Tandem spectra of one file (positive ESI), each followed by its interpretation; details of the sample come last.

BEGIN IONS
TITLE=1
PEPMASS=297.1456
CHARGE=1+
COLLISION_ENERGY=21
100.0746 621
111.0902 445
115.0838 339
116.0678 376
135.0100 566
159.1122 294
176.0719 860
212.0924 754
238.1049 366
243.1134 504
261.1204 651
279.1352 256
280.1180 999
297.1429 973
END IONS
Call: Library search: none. Formula: undetermined. Precursor loses NH3 to 280.1180, H2O to 279.1352, 3 H2O to 243.1134. Low-mass fragments fit 100.0746 C5H10NO+. tR 546 s.

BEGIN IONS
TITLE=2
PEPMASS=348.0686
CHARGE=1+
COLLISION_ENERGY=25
136.0605 999 C5H6N5+
137.0638 39
202.0859 12
END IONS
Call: [M+H]+ of C10H14N5O7P; probably adenosine 5'-monophosphate, Nc1ncnc2c1ncn2C1OC(COP(=O)(O)O)C(O)C1O or a near isomer. tR 655 s.
Possible structures for C10H14N5O7P [M+H]+ (probability): adenosine 5'-monophosphate, Nc1ncnc2c1ncn2C1OC(COP(=O)(O)O)C(O)C1O 40%; something else 60%

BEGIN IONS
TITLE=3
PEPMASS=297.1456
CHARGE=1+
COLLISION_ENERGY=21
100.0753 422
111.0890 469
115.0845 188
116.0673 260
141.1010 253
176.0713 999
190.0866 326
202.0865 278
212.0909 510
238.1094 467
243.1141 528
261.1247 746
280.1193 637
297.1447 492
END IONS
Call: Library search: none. Formula: undetermined. Precursor loses NH3 to 280.1193, 2 H2O to 261.1247, 3 H2O to 243.1141. Low-mass fragments fit 141.1010 C7H13N2O+, 100.0753 C5H10NO+. tR 669 s.

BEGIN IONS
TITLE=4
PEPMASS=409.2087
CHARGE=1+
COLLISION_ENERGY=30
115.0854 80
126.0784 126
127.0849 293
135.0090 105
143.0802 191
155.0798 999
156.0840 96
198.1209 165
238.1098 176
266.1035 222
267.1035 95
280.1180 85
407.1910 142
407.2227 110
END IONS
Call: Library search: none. Formula: undetermined. Low-mass fragments fit 155.0798 C7H11N2O2+, 143.0802 C6H11N2O2+, 115.0854 C5H11N2O+. tR 533 s.

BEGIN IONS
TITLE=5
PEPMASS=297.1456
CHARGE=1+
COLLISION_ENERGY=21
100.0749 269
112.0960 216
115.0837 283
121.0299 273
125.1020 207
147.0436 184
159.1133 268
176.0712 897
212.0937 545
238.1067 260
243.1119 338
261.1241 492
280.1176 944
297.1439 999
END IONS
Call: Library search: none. Formula: undetermined. Precursor loses 2 H2O to 261.1241. Low-mass fragments fit 100.0749 C5H10NO+. tR 515 s.

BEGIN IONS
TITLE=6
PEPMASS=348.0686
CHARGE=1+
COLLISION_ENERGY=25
136.0611 999 C5H6N5+
136.1049 15
136.1242 10
137.0633 25
143.0789 12
END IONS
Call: [M+H]+ of C10H14N5O7P; probably adenosine 5'-monophosphate, Nc1ncnc2c1ncn2C1OC(COP(=O)(O)O)C(O)C1O or a near isomer. tR 572 s.
Possible structures for C10H14N5O7P [M+H]+ (probability): adenosine 5'-monophosphate, Nc1ncnc2c1ncn2C1OC(COP(=O)(O)O)C(O)C1O 40%; something else 60%

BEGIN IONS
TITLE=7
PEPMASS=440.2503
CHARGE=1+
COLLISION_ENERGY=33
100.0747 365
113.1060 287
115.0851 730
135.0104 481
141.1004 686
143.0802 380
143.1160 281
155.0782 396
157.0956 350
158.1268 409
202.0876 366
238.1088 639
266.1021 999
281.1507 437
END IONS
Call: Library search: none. Formula: undetermined. Low-mass fragments fit 157.0956 C7H13N2O2+, 143.0802 C6H11N2O2+, 113.1060 C6H13N2+, 100.0747 C5H10NO+. tR 554 s.

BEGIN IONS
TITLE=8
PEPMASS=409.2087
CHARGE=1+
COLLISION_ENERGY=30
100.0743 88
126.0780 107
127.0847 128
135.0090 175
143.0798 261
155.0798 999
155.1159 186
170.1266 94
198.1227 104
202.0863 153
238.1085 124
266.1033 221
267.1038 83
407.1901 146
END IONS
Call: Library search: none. Formula: undetermined. Low-mass fragments fit 155.0798 C7H11N2O2+. tR 615 s.

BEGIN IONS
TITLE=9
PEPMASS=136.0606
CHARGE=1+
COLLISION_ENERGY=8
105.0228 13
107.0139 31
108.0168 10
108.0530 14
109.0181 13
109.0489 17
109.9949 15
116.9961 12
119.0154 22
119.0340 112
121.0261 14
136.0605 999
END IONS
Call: Ion formula probably C5H6N5+. tR 629 s.

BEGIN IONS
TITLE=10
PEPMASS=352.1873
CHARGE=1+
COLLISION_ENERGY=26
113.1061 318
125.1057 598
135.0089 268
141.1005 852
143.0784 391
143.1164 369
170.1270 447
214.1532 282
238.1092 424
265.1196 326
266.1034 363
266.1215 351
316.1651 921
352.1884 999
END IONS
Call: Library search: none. Formula: undetermined. Precursor loses 2 H2O to 316.1651. Low-mass fragments fit 170.1270 C8H16N3O+, 143.1164 C7H15N2O+, 113.1061 C6H13N2+. tR 570 s.

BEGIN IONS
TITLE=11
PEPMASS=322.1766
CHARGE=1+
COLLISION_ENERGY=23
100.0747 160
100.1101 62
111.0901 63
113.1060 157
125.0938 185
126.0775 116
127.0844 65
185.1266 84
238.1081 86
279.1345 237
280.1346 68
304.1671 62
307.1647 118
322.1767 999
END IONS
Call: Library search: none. Formula candidates: C13H28N3O4S+ 0.60. The first would be C13H27N3O4S as [M+H]+. Under C13H28N3O4S+: main product ions: 304.1671 C13H26N3O3S+, 279.1345 C11H23N2O4S+, 238.1081 C9H20NO4S+, 185.1266 C9H17N2O2+, 113.1060 C6H13N2+, 111.0901 C6H11N2+, 100.0747 C5H10NO+. Precursor loses H2O to 304.1671. tR 499 s.

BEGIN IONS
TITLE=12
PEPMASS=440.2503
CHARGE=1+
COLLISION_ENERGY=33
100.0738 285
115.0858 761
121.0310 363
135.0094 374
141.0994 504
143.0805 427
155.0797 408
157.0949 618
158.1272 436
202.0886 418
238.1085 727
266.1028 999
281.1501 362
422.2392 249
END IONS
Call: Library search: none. Formula: undetermined. Precursor loses H2O to 422.2392. Low-mass fragments fit 158.1272 C7H16N3O+, 143.0805 C6H11N2O2+, 115.0858 C5H11N2O+. tR 611 s.

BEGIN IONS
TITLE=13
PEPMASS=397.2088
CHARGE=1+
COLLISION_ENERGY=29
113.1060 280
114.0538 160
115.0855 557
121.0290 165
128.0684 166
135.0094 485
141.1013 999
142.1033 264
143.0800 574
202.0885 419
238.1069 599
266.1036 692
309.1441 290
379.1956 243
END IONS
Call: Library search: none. Formula: undetermined. Low-mass fragments fit 143.0800 C6H11N2O2+, 141.1013 C7H13N2O+, 115.0855 C5H11N2O+, 114.0538 C5H8NO2+, 113.1060 C6H13N2+. tR 550 s.

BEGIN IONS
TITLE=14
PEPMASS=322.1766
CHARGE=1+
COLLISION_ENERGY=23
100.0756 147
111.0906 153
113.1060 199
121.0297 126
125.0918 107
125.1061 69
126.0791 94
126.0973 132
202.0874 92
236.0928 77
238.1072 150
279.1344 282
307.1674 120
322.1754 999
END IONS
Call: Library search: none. Formula candidates: C13H28N3O4S+ 0.33. Low-mass fragments fit 125.1061 C7H13N2+, 113.1060 C6H13N2+, 111.0906 C6H11N2+. tR 707 s.

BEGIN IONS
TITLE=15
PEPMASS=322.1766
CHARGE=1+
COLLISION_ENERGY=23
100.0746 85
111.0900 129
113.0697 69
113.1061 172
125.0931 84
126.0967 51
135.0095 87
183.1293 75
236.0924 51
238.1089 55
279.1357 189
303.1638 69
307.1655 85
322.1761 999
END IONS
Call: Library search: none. Formula: undetermined. Low-mass fragments fit 113.1061 C6H13N2+, 113.0697 C5H9N2O+, 100.0746 C5H10NO+. tR 479 s.

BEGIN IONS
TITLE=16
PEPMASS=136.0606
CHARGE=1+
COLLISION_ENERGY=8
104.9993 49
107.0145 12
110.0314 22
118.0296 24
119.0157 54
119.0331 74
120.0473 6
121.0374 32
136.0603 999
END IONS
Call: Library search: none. Formula: undetermined. Precursor loses NH3 to 119.0331. Low-mass fragments fit 119.0331 C4H7O4+. tR 663 s.

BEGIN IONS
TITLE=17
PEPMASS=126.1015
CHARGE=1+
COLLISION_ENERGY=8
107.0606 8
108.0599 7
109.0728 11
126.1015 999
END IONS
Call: C6H12N3+; most likely C6H11N3 as [M+H]+. No structure assigned. tR 693 s.

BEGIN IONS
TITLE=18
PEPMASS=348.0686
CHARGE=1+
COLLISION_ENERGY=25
136.0606 999 C5H6N5+
137.0650 13
265.1193 18
END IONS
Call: [M+H]+ of C10H14N5O7P; probably adenosine 5'-monophosphate, Nc1ncnc2c1ncn2C1OC(COP(=O)(O)O)C(O)C1O or a near isomer. tR 502 s.
Possible structures for C10H14N5O7P [M+H]+ (probability): adenosine 5'-monophosphate, Nc1ncnc2c1ncn2C1OC(COP(=O)(O)O)C(O)C1O 49%; something else 51%

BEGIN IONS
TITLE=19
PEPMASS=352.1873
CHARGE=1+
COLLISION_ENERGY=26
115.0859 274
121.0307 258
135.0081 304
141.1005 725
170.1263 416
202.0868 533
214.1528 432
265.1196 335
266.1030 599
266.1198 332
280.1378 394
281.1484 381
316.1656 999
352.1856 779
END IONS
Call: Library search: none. Formula: undetermined. Precursor loses 2 H2O to 316.1656. Low-mass fragments fit 115.0859 C5H11N2O+. tR 509 s.

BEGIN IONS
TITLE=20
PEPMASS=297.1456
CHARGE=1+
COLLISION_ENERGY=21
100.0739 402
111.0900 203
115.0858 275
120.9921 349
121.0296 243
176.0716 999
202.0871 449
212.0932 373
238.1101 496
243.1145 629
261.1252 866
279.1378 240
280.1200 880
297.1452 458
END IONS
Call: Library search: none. Formula: undetermined. Precursor loses NH3 to 280.1200, 2 H2O to 261.1252, 3 H2O to 243.1145. Low-mass fragments fit 115.0858 C5H11N2O+. tR 586 s.

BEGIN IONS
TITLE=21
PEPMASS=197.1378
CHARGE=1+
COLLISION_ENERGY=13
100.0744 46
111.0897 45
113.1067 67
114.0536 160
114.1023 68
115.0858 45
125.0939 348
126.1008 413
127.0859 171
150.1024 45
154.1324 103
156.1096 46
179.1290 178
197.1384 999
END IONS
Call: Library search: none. Formula: undetermined. Precursor loses HNCO to 154.1324. Low-mass fragments fit 154.1324 C8H16N3+, 127.0859 C6H11N2O+, 115.0858 C5H11N2O+, 113.1067 C6H13N2+, 100.0744 C5H10NO+. tR 523 s.

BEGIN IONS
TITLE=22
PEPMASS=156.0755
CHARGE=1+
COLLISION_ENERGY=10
110.0699 999 C5H8N3+ histidine immonium
111.0563 55
111.0727 77
113.0026 36
116.0687 16
127.0179 24
127.0977 16
138.9471 20
139.0840 16
139.1235 24
140.0740 19
141.0352 19
153.1164 17
156.0757 227 precursor
END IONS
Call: Likely histidine, NC(Cc1c[nH]cn1)C(=O)O (C6H9N3O2, [M+H]+). A better scan would help confirm this. tR 506 s.
Possible structures for C6H9N3O2 [M+H]+ (probability): histidine, NC(Cc1c[nH]cn1)C(=O)O 86%; something else 14%

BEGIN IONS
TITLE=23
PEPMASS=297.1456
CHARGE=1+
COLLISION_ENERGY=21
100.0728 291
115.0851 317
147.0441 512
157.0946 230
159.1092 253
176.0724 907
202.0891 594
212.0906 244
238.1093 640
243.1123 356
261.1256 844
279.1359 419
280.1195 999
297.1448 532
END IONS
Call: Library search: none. Formula: undetermined. Precursor loses NH3 to 280.1195, H2O to 279.1359, 2 H2O to 261.1256. tR 689 s.

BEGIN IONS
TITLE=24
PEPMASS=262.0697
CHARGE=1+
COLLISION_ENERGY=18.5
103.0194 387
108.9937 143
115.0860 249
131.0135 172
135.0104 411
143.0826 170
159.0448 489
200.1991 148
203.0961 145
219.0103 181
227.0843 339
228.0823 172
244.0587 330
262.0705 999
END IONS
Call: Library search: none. Formula: undetermined. Precursor loses H2O to 244.0587, H2S to 228.0823. Low-mass fragments fit 115.0860 C5H11N2O+. tR 639 s.

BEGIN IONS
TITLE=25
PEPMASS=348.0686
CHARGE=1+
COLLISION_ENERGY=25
119.0315 15
136.0363 11
136.0606 999 C5H6N5+
137.0644 16
154.0959 13
END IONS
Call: Tentatively adenosine 5'-monophosphate, Nc1ncnc2c1ncn2C1OC(COP(=O)(O)O)C(O)C1O or a related isomer (C10H14N5O7P, [M+H]+). tR 603 s.
Possible structures for C10H14N5O7P [M+H]+ (probability): 2'-Adenylic acid, Nc1ncnc2c1ncn2C1OC(CO)C(O)C1OP(=O)(O)O 28%; 3'-AMP, Nc1ncnc2c1ncn2C1OC(CO)C(OP(=O)(O)O)C1O 3%; adenosine 5'-monophosphate, Nc1ncnc2c1ncn2C1OC(COP(=O)(O)O)C(O)C1O 3%; something else 66%

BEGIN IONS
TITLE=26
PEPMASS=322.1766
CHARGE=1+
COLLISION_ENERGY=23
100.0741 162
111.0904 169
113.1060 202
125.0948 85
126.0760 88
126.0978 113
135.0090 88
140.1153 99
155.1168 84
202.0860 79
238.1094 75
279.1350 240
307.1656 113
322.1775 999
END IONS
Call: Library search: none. Formula candidates: C13H28N3O4S+ 0.53. The first would be C13H27N3O4S as [M+H]+. Under C13H28N3O4S+: peaks explained: 279.1350 C11H23N2O4S+, 238.1094 C9H20NO4S+, 155.1168 C8H15N2O+, 125.0948 C8H13O+, 113.1060 C6H13N2+, 111.0904 C6H11N2+, 100.0741 C5H10NO+. tR 574 s.

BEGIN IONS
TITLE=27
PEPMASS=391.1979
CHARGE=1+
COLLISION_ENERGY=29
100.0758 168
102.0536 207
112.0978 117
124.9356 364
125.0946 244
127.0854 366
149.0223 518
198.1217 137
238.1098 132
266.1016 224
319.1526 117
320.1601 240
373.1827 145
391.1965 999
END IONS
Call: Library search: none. Formula: undetermined. Low-mass fragments fit 127.0854 C6H11N2O+, 125.0946 C8H13O+, 102.0536 C4H8NO2+. tR 594 s.

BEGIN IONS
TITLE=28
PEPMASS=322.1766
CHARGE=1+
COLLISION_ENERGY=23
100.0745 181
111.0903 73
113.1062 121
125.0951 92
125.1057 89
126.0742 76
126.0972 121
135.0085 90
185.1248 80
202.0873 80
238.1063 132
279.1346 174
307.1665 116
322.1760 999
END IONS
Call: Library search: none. Formula: undetermined. Low-mass fragments fit 125.0951 C8H13O+, 113.1062 C6H13N2+, 100.0745 C5H10NO+. tR 656 s.

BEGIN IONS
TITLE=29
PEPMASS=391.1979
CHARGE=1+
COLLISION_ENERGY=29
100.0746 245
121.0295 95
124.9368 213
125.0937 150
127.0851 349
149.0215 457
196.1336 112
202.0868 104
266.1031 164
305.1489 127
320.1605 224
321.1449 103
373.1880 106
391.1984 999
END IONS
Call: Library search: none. Formula: undetermined. Precursor loses H2O to 373.1880. Low-mass fragments fit 127.0851 C6H11N2O+, 100.0746 C5H10NO+. tR 519 s.

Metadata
Organism or sample type: Homo sapiens
Instrument: Agilent 6550 QTOF
Material: follicular fluid
Method: HILIC positive mode
Sample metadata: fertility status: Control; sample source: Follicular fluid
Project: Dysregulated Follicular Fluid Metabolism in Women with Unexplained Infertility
